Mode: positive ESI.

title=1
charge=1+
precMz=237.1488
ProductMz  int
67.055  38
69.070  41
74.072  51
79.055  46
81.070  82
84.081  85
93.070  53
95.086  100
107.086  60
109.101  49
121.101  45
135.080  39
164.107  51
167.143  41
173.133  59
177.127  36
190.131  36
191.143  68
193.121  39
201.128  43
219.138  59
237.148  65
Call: Precursor loses H2O to 219.138, 2 H2O to 201.128, CH2O2 to 191.143, CH2O2 + H2O to 173.133. Fragments with one fitting formula: 173.133 C13H17+, 167.143 C11H19O+, 109.101 C8H13+, 107.086 C8H11+, 95.086 C7H11+, 93.070 C7H9+, 84.081 C5H10N+, 81.070 C6H9+, 79.055 C6H7+, 74.072 C2H8N3+, 69.070 C5H9+, 67.055 C5H7+. Possible markers: 84.081 (lysine or pipecolate immonium). RT 164 s.

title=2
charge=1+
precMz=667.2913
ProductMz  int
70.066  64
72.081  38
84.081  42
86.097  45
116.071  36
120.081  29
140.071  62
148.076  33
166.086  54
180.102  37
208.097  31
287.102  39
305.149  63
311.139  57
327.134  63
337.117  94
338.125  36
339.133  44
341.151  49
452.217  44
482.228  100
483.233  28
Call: Ion C34H43N4O10+, likely [M+H]+ of C34H42N4O10; structure open. Estimated probability 0.77. RT 165 s.
Peaks:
- 482.228 C26H32N3O6+
- 452.217 C25H30N3O5+
- 341.151 C19H21N2O4+
- 339.133 C19H19N2O4+
- 337.117 C19H17N2O4+
- 327.134 C18H19N2O4+
- 311.139 C18H19N2O3+
- 305.149 C16H21N2O4+
- 287.102 C15H15N2O4+
- 208.097 C11H14NO3+
- 180.102 C10H14NO2+
- 166.086 C9H12NO2+
- 148.076 C9H10NO+
- 140.071 C7H10NO2+
- 120.081 C8H10N+
- 116.071 C5H10NO2+
- 86.097 C5H12N+
- 84.081 C5H10N+
- 72.081 C4H10N+
- 70.066 C4H8N+
Candidates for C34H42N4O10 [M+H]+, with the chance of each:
- Cc1c(C=O)[nH]c(Cc2[nH]c3c(c2C)C(=O)C(C(=O)O)C3c2[nH]c(CC3NC(=O)C(C(O)CO)C3C)c(C)c2CCC(=O)O)c1CCO (in silico) 0.12
- COC(=O)C1C(=O)C2=C(C)C(CC3NC(=O)C(C)=C3CCO)=NC2C1c1[nH]c(CC2NC(=O)C(C(O)CO)=C2C)c(C)c1CCC(=O)O 0.04
- something else 0.84

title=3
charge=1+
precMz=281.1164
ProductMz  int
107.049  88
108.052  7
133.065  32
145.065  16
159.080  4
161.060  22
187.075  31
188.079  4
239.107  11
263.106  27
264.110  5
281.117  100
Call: Composition C18H17O3+; not identified further. Estimated probability 1.00. RT 166 s.
Peaks:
- 281.117 C18H17O3+ (precursor)
- 263.106 C18H15O2+ (loss of H2O)
- 239.107 C16H15O2+ (loss of C2H2O)
- 187.075 C12H11O2+ (loss of C6H6O)
- 161.060 C10H9O2+
- 159.080 C11H11O+
- 145.065 C10H9O+
- 133.065 C9H9O+
- 107.049 C7H7O+
Candidates, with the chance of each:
- Enterolactone, O=C1OCC(Cc2cccc(O)c2)C1Cc1cccc(O)c1 as [M+H-H2O]+ 0.24
- O=CC(=Cc1ccc(O)cc1)CC=Cc1ccc(O)cc1 as [M+H]+ 0.09
- something else 0.67

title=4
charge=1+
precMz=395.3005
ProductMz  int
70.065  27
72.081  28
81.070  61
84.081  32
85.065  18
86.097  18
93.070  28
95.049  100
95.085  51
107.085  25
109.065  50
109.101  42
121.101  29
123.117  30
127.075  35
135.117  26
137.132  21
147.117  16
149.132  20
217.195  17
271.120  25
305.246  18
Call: Fragments with one fitting formula: 149.132 C11H17+, 147.117 C11H15+, 137.132 C10H17+, 135.117 C10H15+, 123.117 C9H15+, 109.101 C8H13+, 107.085 C8H11+, 95.085 C7H11+, 93.070 C7H9+, 86.097 C5H12N+, 84.081 C5H10N+, 81.070 C6H9+, 72.081 C4H10N+, 70.065 C4H8N+. Possible markers: 86.097 (leucine or isoleucine immonium), 84.081 (lysine or pipecolate immonium), 70.065 (proline immonium). RT 164 s.

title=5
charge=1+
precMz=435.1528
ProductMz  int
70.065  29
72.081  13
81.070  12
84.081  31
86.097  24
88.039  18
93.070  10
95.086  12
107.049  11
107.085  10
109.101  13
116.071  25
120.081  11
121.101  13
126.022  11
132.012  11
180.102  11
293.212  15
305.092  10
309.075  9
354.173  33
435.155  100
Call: Fragments with one fitting formula: 120.081 C8H10N+, 116.071 C5H10NO2+, 109.101 C8H13+, 107.085 C8H11+, 95.086 C7H11+, 93.070 C7H9+, 88.039 C3H6NO2+, 86.097 C5H12N+, 84.081 C5H10N+, 81.070 C6H9+, 72.081 C4H10N+, 70.065 C4H8N+. Possible markers: 120.081 (phenylalanine immonium), 86.097 (leucine or isoleucine immonium), 84.081 (lysine or pipecolate immonium). RT 165 s.

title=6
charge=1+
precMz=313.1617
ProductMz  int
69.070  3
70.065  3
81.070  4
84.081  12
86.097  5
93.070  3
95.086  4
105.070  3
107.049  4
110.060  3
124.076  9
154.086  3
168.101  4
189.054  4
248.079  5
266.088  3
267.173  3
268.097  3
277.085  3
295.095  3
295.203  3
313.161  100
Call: Fragments with one fitting formula: 107.049 C7H7O+, 105.070 C8H9+, 95.086 C7H11+, 93.070 C7H9+, 86.097 C5H12N+, 84.081 C5H10N+, 81.070 C6H9+, 70.065 C4H8N+, 69.070 C5H9+. Possible markers: 86.097 (leucine or isoleucine immonium), 84.081 (lysine or pipecolate immonium), 70.065 (proline immonium). RT 164 s.

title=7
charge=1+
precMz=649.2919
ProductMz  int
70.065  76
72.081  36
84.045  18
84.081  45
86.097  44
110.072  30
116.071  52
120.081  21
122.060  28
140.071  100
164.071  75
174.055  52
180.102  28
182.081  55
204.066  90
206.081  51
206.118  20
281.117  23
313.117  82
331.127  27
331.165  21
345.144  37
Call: Fragments with one fitting formula: 120.081 C8H10N+, 116.071 C5H10NO2+, 86.097 C5H12N+, 84.081 C5H10N+, 84.045 C4H6NO+, 72.081 C4H10N+, 70.065 C4H8N+. Possible markers: 120.081 (phenylalanine immonium), 86.097 (leucine or isoleucine immonium), 84.081 (lysine or pipecolate immonium). RT 165 s.

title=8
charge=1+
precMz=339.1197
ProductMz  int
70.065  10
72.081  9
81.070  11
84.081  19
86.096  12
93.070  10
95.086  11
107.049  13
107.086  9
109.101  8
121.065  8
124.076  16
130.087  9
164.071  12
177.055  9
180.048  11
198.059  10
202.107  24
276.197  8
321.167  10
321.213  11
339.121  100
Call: Fragments with one fitting formula: 130.087 C6H12NO2+, 109.101 C8H13+, 107.086 C8H11+, 95.086 C7H11+, 93.070 C7H9+, 86.096 C5H12N+, 84.081 C5H10N+, 81.070 C6H9+, 72.081 C4H10N+, 70.065 C4H8N+. Possible markers: 86.096 (leucine or isoleucine immonium), 84.081 (lysine or pipecolate immonium), 70.065 (proline immonium). RT 166 s.

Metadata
Organism or sample type: Mus musculus
Acquired on: Q Exactive
Study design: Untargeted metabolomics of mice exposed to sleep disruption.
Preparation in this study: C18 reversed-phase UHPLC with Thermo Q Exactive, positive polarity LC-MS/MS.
Treatment: sleep disruption (group not specified)
Strain: C57BL/6N
Method: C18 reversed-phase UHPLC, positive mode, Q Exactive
Dataset: ONR MouseStudy
MassIVE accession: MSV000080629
